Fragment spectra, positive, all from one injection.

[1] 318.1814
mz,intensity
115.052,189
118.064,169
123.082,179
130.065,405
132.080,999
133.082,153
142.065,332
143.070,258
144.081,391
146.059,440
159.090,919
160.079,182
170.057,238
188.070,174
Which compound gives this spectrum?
Low-mass fragments fit 159.090 C10H11N2+, 144.081 C10H10N+, 143.070 C7H11O3+, 142.065 C10H8N+, 132.080 C9H10N+. Formula: undetermined. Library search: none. tR 3.6 min.

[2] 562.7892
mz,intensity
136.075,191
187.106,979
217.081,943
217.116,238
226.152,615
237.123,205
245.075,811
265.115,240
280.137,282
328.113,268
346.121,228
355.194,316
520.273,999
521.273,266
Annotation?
Formula: undetermined. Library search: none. tR 3.6 min.

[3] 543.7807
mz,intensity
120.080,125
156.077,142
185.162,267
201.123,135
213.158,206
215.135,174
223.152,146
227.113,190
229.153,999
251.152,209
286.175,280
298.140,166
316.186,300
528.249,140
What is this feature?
Low-mass fragments fit 120.080 C8H10N+. Formula: undetermined. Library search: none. tR 3.7 min.

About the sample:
Organisms in the study include: Homo sapiens, Bacteria
Instrument: Orbitrap Fusion
Preparation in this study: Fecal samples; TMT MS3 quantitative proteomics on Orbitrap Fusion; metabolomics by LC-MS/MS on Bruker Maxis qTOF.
Title: UC Severity Multiomics MSV000082094
Tags: Ulcerative Colitis, Metaproteomics, Quantitative Proteomics
MassIVE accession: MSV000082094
